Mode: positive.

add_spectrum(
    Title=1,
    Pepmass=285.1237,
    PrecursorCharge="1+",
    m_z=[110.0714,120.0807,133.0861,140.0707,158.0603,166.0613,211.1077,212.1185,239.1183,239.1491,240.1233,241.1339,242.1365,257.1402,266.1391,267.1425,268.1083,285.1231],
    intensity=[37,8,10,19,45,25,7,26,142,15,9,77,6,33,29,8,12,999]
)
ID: C16H17N2O3+; most likely C16H16N2O3 as [M+H]+. No structure assigned. (p = 0.72). Retention time: 1.0 min.
Assigned peaks: 285.1231 C16H17N2O3+ (precursor); 241.1339 C15H17N2O+ (CO2 lost); 239.1183 C15H15N2O+ (CH2O2 lost); 212.1185 C15H16O+•; 158.0603 C10H8NO+; 140.0707 C7H10NO2+; 120.0807 C8H10N+

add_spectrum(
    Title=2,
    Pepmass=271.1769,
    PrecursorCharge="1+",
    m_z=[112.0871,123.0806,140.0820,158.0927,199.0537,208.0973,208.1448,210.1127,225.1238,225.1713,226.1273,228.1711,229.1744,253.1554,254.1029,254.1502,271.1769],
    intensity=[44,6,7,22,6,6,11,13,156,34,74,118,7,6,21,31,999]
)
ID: C12H23N4O3+; most likely C12H22N4O3 as [M+H]+. No structure assigned. Class: Carboxylic acids and derivatives. (p = 0.84). Retention time: 1.6 min.
Assigned peaks: 271.1769 C12H23N4O3+ (precursor); 254.1502 C12H20N3O3+ (NH3 lost); 228.1711 C11H22N3O2+ (HNCO lost); 225.1713 C11H21N4O+ (CH2O2 lost); 225.1238 C11H17N2O3+ (CH6N2 lost); 210.1127 C11H16NO3+ (CH7N3 lost); 208.1448 C11H18N3O+ (CH5NO2 lost); 158.0927 C6H12N3O2+; 140.0820 C6H10N3O+; 123.0806 C8H11O+; 112.0871 C5H10N3+

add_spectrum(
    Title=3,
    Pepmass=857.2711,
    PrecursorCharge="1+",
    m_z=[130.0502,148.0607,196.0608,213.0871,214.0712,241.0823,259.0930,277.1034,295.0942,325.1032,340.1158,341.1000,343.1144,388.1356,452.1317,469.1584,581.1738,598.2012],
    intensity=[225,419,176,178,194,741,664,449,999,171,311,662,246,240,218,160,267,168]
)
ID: Low-mass fragments fit 130.0502 C5H8NO3+. Retention time: 1.7 min.

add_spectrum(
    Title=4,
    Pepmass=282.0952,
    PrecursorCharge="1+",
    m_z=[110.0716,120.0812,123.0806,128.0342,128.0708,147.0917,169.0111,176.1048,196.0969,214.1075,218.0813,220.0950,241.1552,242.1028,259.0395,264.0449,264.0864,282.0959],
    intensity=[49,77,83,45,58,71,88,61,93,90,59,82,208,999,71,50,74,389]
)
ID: C11H17NNaO6+; most likely C11H17NO6 as [M+Na]+. No structure assigned. A better scan would help confirm this. (p = 0.70). Retention time: 1.7 min.
Assigned peaks: 282.0959 C11H17NNaO6+ (precursor); 242.1028 C11H16NO5+ (HNaO lost); 220.0950 C10H15NNaO3+ (CH2O3 lost); 214.1075 C10H16NO4+ (CHNaO2 lost); 196.0969 C10H14NO3+ (CH3NaO3 lost); 176.1048 C9H15NNaO+; 169.0111 C5H6NaO5+; 128.0708 C6H10NO2+; 128.0342 C5H6NO3+; 123.0806 C8H11O+; 120.0812 C8H10N+
Candidates for C11H17NO6 [M+Na]+, with the chance of each: 2-[(4-carboxy-4-oxobutanoyl)amino]-4-methylpentanoic acid, CC(C)CC(NC(=O)CCC(=O)C(=O)O)C(=O)O, p=0.11; CC(C)CC(NC(=O)C(=O)CCC(=O)O)C(=O)O (in silico), p=0.04; other, p=0.85

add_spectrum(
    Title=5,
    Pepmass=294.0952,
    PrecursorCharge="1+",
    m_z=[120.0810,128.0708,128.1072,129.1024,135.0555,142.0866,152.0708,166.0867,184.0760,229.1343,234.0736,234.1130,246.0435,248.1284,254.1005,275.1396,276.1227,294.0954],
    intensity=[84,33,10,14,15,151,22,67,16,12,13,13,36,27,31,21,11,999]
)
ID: Tentative composition C12H17NNaO6+. (p = 0.53). Retention time: 2.3 min.
Assigned peaks: 294.0954 C12H17NNaO6+ (precursor); 234.0736 C10H13NNaO4+ (C2H4O2 lost); 166.0867 C9H12NO2+; 152.0708 C8H10NO2+; 142.0866 C7H12NO2+; 128.1072 C7H14NO+; 128.0708 C6H10NO2+; 120.0810 C8H10N+

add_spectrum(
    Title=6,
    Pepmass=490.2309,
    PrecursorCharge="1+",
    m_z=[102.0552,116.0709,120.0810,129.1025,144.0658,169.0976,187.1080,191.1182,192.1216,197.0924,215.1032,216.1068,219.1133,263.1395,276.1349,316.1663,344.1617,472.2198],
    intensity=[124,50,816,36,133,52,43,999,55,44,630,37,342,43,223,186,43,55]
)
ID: Tentative composition C23H32N5O7+. (p = 0.58). Retention time: 2.6 min.
Assigned peaks: 472.2198 C23H30N5O6+ (H2O lost); 344.1617 C18H22N3O4+; 316.1663 C17H22N3O3+; 276.1349 C14H18N3O3+; 263.1395 C14H19N2O3+; 219.1133 C12H15N2O2+; 215.1032 C9H15N2O4+; 197.0924 C9H13N2O3+; 191.1182 C11H15N2O+; 187.1080 C8H15N2O3+; 169.0976 C8H13N2O2+; 144.0658 C6H10NO3+; 120.0810 C8H10N+; 116.0709 C5H10NO2+; 102.0552 C4H8NO2+

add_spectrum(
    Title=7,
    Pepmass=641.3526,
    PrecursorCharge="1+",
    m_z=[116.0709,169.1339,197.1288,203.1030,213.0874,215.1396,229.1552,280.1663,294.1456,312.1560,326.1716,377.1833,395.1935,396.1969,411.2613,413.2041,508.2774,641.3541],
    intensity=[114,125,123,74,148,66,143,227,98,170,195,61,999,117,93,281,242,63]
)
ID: C29H49N6O10+; most likely C29H48N6O10 as [M+H]+. No structure assigned. A better scan would help confirm this. (p = 0.77). Retention time: 2.8 min.
Assigned peaks: 641.3541 C29H49N6O10+ (precursor); 508.2774 C24H38N5O7+; 413.2041 C18H29N4O7+; 411.2613 C20H35N4O5+; 395.1935 C18H27N4O6+; 326.1716 C15H24N3O5+; 312.1560 C14H22N3O5+; 294.1456 C14H20N3O4+; 280.1663 C14H22N3O3+; 229.1552 C11H21N2O3+; 215.1396 C10H19N2O3+; 197.1288 C10H17N2O2+; 169.1339 C9H17N2O+; 116.0709 C5H10NO2+

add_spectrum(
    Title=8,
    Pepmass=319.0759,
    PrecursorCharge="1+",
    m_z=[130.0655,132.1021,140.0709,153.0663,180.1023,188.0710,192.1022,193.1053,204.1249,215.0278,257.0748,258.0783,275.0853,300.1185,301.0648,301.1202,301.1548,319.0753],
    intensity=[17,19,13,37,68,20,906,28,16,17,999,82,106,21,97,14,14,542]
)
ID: Mass differences fit CO2 to 275.0853. Tentative formulas, best first: C15H15N2O4S+ 0.12. Retention time: 2.9 min.

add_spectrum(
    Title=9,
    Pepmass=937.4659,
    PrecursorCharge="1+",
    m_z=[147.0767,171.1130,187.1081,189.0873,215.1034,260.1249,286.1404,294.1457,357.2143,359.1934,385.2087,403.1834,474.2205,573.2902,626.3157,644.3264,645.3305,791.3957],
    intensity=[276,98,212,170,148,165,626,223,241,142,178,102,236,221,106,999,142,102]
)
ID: Low-mass fragments fit 171.1130 C8H15N2O2+. Retention time: 3.0 min.

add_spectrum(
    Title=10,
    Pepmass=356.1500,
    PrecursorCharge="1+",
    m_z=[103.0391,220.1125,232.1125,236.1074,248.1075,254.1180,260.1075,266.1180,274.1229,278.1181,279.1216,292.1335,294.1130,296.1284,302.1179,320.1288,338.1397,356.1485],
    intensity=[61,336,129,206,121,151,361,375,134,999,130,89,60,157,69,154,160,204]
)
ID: C20H22NO5+; most likely C20H21NO5 as [M+H]+. No structure assigned. (p = 0.82). Retention time: 3.0 min.
Assigned peaks: 356.1485 C20H22NO5+ (precursor); 338.1397 C20H20NO4+ (H2O lost); 320.1288 C20H18NO3+ (2 H2O lost); 302.1179 C20H16NO2+ (3 H2O lost); 296.1284 C18H18NO3+ (C2H4O2 lost); 294.1130 C18H16NO3+ (C2H6O2 lost); 292.1335 C19H18NO2+ (CH2O2 + H2O lost); 278.1181 C18H16NO2+ (C2H6O3 lost); 274.1229 C19H16NO+ (CH6O4 lost); 266.1180 C17H16NO2+ (C3H6O3 lost); 260.1075 C18H14NO+ (C2H8O4 lost); 254.1180 C16H16NO2+; 248.1075 C17H14NO+; 236.1074 C16H14NO+; 232.1125 C17H14N+; 220.1125 C16H14N+; 103.0391 C4H7O3+

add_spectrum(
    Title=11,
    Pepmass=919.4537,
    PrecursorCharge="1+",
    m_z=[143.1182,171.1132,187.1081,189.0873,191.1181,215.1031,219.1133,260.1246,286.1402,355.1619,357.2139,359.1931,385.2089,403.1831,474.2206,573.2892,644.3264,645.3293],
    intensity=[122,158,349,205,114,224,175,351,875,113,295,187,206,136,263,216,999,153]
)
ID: Low-mass fragments fit 143.1182 C7H15N2O+. Retention time: 3.2 min.

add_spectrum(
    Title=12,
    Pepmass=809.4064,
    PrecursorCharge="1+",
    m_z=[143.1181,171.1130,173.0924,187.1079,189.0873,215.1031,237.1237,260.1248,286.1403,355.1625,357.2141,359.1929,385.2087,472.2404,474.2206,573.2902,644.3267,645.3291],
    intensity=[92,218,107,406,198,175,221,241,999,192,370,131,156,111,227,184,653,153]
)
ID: Low-mass fragments fit 143.1181 C7H15N2O+. Retention time: 3.2 min.

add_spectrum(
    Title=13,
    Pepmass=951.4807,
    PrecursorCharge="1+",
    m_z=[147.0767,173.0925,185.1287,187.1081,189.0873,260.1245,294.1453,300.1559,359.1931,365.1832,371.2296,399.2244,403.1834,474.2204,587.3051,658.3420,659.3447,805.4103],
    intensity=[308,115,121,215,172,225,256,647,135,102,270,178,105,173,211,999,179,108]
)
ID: Low-mass fragments fit 147.0767 C5H11N2O3+. Retention time: 3.3 min.

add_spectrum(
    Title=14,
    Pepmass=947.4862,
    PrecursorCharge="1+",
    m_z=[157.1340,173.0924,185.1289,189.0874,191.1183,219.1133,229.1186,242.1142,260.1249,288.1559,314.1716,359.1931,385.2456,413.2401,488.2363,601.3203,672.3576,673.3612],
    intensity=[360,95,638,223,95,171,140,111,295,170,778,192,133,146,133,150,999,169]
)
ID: Low-mass fragments fit 157.1340 C8H17N2O+. Retention time: 3.4 min.

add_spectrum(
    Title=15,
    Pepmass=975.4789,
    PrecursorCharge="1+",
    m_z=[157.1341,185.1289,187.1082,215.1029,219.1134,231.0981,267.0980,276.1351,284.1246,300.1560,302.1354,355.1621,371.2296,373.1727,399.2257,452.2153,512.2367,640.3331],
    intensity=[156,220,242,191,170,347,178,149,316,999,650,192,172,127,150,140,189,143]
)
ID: Low-mass fragments fit 157.1341 C8H17N2O+. Retention time: 3.7 min.

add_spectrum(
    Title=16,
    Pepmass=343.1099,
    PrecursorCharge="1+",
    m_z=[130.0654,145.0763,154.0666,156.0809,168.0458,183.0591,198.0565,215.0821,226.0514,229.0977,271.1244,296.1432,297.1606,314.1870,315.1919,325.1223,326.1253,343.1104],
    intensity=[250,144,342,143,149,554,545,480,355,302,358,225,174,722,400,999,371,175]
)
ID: Low-mass fragments fit 156.0809 C11H10N+, 145.0763 C9H9N2+, 130.0654 C9H8N+. Retention time: 3.9 min.

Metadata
Sample origin: Streptomyces sp.
Instrument: Q Exactive
Extract: methanol
Medium: ISP-2 agar
Method: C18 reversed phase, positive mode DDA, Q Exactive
Material: culture extract
Time: 14 days
Data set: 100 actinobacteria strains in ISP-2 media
